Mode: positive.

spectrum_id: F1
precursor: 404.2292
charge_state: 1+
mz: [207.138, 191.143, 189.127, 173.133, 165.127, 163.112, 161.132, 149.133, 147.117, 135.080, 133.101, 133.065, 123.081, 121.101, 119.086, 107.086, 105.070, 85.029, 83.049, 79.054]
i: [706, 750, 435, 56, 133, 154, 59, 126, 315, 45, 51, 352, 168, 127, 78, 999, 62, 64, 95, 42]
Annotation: Main product ions: 191.143 C13H19O+, 107.086 C8H11+. Likely formula C19H30O8 ([M+NH4]+, ion C19H34NO8+). tR 2.1 min.

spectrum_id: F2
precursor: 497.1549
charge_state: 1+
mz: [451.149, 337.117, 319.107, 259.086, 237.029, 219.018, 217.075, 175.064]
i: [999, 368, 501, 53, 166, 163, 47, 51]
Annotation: Mass differences fit CH2O2 to 451.149. Tentative formulas, best first: C21H31NaO10P+ (score 0.29, explains 84%); C16H35O13P2+ (score 0.18, explains 84%). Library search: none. tR 2.0 min.

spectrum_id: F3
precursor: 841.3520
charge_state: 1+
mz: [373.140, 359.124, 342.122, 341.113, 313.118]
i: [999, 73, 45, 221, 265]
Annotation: Likely formula C41H52N4O15 ([M+H]+, ion C41H53N4O15+). Class: Tetrapyrroles and derivatives. A better scan would help confirm this. tR 2.8 min.
Candidates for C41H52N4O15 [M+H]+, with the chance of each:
COC(=O)C1C(=O)c2c([nH]c(Cc3[nH]c(C=O)c(C)c3CCOC3OC(CO)C(O)C(O)C3O)c2C)C1c1[nH]c(CC2NC(=O)C(C(O)CO)=C2C)c(C)c1CCC(=O)O: 0.39
other: 0.61

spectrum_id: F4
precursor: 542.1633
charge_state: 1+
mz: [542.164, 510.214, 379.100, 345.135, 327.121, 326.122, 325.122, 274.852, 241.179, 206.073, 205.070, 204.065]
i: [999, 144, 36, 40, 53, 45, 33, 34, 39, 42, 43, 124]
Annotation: Likely formula C25H29NO11 ([M+Na]+, ion C25H29NNaO11+). Class: Cinnamic acids and derivatives. This ion alone may not settle the call. tR 2.6 min.

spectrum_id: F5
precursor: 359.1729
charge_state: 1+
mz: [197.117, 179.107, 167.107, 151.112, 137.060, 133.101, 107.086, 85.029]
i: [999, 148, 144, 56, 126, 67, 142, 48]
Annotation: Low-mass fragments fit 151.112 C10H15O+, 133.101 C10H13+, 107.086 C8H11+. Tentative formulas, best first: C18H23N4O4+ (score 0.08, explains 100%). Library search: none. tR 2.2 min.

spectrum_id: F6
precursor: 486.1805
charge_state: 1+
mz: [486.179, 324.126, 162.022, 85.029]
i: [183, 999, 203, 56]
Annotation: Mass differences fit C6H10O5 to 324.126. Low-mass fragments fit 85.029 C4H5O2+. Tentative formulas, best first: C22H32NO9S+ (score 0.49, explains 86%). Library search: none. tR 1.6 min.

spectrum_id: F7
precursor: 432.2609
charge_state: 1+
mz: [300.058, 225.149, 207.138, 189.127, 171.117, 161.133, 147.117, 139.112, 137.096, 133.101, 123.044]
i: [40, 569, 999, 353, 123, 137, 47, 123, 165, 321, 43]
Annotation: Low-mass fragments fit 171.117 C13H15+, 161.133 C12H17+, 139.112 C9H15O+, 133.101 C10H13+. Tentative formulas, best first: C21H38NO8+ (score 0.41, explains 92%). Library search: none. tR 2.3 min.

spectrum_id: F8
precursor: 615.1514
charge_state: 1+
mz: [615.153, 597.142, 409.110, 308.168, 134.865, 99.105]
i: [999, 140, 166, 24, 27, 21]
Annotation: Mass differences fit H2O to 597.142. Tentative formulas, best first: C31H27ClF3N2O6+ (score 0.47, explains 87%); C40H21F2N2O3+ (score 0.47, explains 87%). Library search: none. tR 2.3 min.

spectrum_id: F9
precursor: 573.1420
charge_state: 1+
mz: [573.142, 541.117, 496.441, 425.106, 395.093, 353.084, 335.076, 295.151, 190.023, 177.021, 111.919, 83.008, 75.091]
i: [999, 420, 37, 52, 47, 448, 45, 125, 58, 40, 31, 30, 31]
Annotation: Mass differences fit CH4O to 541.117. Ion formula probably C22H30NaO16+. A better scan would help confirm this. tR 2.0 min.

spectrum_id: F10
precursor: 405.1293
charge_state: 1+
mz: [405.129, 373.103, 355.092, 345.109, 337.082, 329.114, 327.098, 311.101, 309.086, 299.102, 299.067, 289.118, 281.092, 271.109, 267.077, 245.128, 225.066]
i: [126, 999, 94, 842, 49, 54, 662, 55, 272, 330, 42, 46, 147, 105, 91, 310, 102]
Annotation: Mass differences fit CH4O to 373.103, C2H4O2 to 345.109, C6H12O6 to 225.066. Assigned ions: 373.103 C18H17N2O7+, 345.109 C17H17N2O6+. Likely formula C19H20N2O8 ([M+H]+, ion C19H21N2O8+). tR 2.7 min.

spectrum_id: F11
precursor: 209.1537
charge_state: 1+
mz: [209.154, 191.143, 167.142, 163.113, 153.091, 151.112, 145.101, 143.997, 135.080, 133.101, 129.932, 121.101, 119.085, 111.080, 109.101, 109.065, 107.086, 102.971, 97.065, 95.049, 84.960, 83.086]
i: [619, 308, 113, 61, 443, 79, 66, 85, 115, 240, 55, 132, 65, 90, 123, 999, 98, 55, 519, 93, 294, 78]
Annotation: Mass differences fit H2O to 191.143, C2H2O to 167.142, C4H8 to 153.091. Composition C13H21O2+; not identified further. A better scan would help confirm this. tR 2.5 min.

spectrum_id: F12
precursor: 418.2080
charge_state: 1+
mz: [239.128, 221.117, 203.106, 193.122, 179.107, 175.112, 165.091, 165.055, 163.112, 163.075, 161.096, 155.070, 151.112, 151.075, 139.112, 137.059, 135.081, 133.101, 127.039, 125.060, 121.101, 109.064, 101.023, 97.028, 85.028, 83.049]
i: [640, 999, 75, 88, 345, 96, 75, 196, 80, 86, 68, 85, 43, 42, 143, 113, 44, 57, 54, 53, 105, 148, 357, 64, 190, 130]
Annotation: Assigned ions: 239.128 C13H19O4+, 221.117 C13H17O3+. Ion formula probably C19H32NO9+. tR 1.5 min.

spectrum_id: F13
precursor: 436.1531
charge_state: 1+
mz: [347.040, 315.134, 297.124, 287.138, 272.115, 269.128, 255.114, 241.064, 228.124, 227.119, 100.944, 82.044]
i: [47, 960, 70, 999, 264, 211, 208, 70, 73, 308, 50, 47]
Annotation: Fragment formulas: 315.134 C17H19N2O4+, 287.138 C16H19N2O3+, 227.119 C14H15N2O+. Ion formula probably C20H26N3O6S+. tR 2.3 min.

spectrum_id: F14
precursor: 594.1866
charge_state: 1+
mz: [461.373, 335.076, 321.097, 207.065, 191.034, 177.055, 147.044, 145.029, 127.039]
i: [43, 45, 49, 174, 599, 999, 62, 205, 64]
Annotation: Low-mass fragments fit 127.039 C6H7O3+. Tentative formulas, best first: C24H38NO12P2+ (score 0.13, explains 79%). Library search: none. tR 2.4 min.

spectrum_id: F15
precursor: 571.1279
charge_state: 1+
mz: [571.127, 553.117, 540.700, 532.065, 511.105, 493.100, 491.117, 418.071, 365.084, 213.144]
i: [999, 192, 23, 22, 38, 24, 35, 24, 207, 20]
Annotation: Mass differences fit H2O to 553.117, C2H4O2 to 511.105. Formula: undetermined. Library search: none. tR 1.8 min.

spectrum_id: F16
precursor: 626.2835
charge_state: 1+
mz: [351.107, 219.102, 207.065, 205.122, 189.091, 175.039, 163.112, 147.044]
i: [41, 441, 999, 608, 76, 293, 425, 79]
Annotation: Fragment formulas: 219.102 C13H15O3+, 207.065 C11H11O4+, 205.122 C13H17O2+, 175.039 C10H7O3+, 163.112 C11H15O+, 147.044 C9H7O2+. Likely formula C30H40O13 ([M+NH4]+, ion C30H44NO13+). tR 2.8 min.

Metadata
Species: Cucumis melo
MS platform: Q Exactive
Study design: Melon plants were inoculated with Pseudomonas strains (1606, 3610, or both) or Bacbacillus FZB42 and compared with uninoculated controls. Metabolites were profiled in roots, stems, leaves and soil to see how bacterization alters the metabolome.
Treatment: Bacillus FZB42
Material: leaf 3
Dataset: bacterized plants
